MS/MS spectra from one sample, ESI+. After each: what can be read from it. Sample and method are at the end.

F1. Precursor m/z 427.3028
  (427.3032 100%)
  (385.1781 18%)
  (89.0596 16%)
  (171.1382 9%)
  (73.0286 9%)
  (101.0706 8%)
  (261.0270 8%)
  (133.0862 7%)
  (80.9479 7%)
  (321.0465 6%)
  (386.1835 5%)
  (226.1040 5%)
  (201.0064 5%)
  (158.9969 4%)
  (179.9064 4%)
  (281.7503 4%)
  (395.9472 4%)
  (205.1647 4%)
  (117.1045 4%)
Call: Small ions: 171.1382 C10H19O2+, 101.0706 C4H9N2O+, 89.0596 C4H9O2+, 73.0286 C3H5O2+. Commonly read as 89.0596 (polyethylene glycol unit), though other structures fit. No formula scored well. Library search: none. RT 313 s.

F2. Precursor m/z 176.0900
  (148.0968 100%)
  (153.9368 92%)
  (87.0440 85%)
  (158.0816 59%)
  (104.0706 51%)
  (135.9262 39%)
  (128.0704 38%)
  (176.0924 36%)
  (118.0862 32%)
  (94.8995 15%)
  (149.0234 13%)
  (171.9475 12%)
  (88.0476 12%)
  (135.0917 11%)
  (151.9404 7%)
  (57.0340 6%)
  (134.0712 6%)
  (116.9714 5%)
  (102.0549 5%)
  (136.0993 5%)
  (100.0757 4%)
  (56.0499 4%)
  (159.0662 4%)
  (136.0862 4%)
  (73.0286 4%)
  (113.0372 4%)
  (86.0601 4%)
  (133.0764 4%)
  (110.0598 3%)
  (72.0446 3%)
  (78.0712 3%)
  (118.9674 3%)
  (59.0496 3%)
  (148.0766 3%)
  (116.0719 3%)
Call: Small ions: 148.0968 C6H14NO3+, 118.0862 C5H12NO2+, 104.0706 C4H10NO2+, 87.0440 C4H7O2+. No formula scored well. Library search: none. RT 332 s.

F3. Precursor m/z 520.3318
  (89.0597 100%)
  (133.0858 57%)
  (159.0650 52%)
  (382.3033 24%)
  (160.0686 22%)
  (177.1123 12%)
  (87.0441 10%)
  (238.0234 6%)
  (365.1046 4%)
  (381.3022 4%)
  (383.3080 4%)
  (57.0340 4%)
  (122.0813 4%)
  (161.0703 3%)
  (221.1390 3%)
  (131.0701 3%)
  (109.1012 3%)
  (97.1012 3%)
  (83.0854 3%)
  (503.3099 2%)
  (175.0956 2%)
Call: Likely undecaethylene glycol, OCCOCCOCCOCCOCCOCCOCCOCCOCCOCCOCCO (C22H46O12, [M+NH4]+). Estimated probability 0.89. RT 344 s.
Chance of each structure for C22H46O12 [M+NH4]+: undecaethylene glycol, OCCOCCOCCOCCOCCOCCOCCOCCOCCOCCOCCO, p=0.89; not listed, p=0.11
Fragment ions: 177.1123 C8H17O4+; 159.0650 C7H11O4+; 89.0597 C4H9O2+; 87.0441 C4H7O2+

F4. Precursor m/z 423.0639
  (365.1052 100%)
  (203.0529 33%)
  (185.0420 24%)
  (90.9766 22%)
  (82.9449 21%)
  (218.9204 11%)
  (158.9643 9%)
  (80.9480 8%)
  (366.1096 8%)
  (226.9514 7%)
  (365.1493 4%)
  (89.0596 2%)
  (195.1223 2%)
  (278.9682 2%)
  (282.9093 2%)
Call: Reads as metal adduct ion. Estimated probability 0.55. RT 479 s.

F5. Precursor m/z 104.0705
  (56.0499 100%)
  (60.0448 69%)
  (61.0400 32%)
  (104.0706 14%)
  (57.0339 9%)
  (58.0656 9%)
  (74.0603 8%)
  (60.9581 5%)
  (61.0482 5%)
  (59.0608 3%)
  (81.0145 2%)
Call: Likely formula C4H9NO2 ([M+H]+, ion C4H10NO2+). Estimated probability 0.77. RT 298 s.
Fragment ions: 104.0706 C4H10NO2+ (precursor); 74.0603 C3H8NO+ (CH2O lost); 60.0448 C2H6NO+ (C2H4O lost); 58.0656 C3H8N+ (CH2O2 lost); 57.0339 C3H5O+ (CH5NO lost); 56.0499 C3H6N+ (CH4O2 lost)

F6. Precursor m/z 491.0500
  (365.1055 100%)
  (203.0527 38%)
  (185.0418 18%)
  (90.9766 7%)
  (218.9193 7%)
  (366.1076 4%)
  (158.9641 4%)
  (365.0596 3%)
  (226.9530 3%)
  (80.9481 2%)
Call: Candidate ion formulas, none certain: C14H22N4NaO8P2S+, score 0.11. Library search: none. RT 489 s.

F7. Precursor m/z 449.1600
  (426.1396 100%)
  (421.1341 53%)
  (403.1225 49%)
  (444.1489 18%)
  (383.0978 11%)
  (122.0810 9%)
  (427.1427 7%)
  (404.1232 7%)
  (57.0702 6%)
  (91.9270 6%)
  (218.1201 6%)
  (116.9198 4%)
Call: Small ions: 122.0810 C4H12NO3+, 57.0702 C4H9+. No formula scored well. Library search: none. RT 261 s.

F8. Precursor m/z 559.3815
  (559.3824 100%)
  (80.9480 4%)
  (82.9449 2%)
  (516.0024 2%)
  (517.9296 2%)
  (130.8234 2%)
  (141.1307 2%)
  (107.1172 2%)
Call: Tentative composition C28H56NaO9+. Another ion of the same compound would help confirm this. RT 310 s.

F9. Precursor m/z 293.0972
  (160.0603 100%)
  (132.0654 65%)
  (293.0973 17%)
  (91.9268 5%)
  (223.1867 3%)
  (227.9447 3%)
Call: [M+H]+ of C10H16N2O8; best candidate, uncertain: EDTA, O=C(O)CN(CCN(CC(=O)O)CC(=O)O)CC(=O)O. Class: Carboxylic acids and derivatives. Estimated probability 0.51. RT 385 s.
Chance of each structure for C10H16N2O8 [M+H]+: EDTA, O=C(O)CN(CCN(CC(=O)O)CC(=O)O)CC(=O)O, p=0.51; O=COCN(CCN(CC(=O)O)CC(=O)O)COC=O, p=0.15; EDDS, O=C(O)CC(NCCNC(CC(=O)O)C(=O)O)C(=O)O, p=0.04; not listed, p=0.30
Fragment ions: 293.0973 C10H17N2O8+ (precursor); 160.0603 C6H10NO4+ (C4H7NO4 lost); 132.0654 C5H10NO3+ (C5H7NO5 lost)

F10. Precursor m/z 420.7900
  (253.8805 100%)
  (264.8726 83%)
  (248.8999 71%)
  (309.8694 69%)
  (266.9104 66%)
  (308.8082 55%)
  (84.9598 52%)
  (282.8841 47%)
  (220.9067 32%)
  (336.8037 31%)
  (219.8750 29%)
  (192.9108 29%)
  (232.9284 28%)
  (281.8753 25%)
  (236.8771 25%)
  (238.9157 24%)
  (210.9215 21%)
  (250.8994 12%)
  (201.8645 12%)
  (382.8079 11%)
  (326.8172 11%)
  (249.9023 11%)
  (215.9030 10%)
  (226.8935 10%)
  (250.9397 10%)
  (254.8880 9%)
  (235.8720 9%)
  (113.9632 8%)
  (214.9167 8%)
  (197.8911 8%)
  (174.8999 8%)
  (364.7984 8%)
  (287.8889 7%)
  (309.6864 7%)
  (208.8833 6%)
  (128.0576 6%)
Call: Reads as inorganic or metal-containing ion. Estimated probability 0.80. RT 496 s.

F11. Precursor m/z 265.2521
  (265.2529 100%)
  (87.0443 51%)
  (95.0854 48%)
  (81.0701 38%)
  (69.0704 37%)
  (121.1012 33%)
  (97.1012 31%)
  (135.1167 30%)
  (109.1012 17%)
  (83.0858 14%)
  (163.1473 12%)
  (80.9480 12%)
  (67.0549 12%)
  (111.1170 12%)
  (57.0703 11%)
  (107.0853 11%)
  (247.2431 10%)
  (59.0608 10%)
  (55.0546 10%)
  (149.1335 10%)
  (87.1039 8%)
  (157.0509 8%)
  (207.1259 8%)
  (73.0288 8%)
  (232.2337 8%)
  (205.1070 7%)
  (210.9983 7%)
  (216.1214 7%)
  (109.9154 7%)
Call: The ion is C18H33O+. Class: Fatty Acyls. Estimated probability 1.00. RT 321 s.
Fragment ions: 265.2529 C18H33O+ (precursor); 247.2431 C18H31+ (H2O lost); 163.1473 C12H19+ (C6H14O lost); 149.1335 C11H17+ (C7H16O lost); 135.1167 C10H15+ (C8H18O lost); 121.1012 C9H13+ (C9H20O lost); 111.1170 C8H15+ (C10H18O lost); 109.1012 C8H13+ (C10H20O lost); 107.0853 C8H11+ (C10H22O lost); 97.1012 C7H13+ (C11H20O lost); 95.0854 C7H11+ (C11H22O lost); 83.0858 C6H11+ (C12H22O lost); 81.0701 C6H9+ (C12H24O lost); 69.0704 C5H9+ (C13H24O lost); 67.0549 C5H7+ (C13H26O lost); 57.0703 C4H9+; 55.0546 C4H7+

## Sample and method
Source given for the study: environmental samples
Mass spectrometer: Q Exactive
Study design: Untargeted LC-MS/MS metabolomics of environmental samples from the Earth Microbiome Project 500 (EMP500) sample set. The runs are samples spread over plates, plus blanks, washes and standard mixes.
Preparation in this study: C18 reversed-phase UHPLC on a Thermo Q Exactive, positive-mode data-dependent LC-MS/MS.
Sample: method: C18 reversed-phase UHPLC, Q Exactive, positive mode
Project: EMP 500 Metabolomics
Tags: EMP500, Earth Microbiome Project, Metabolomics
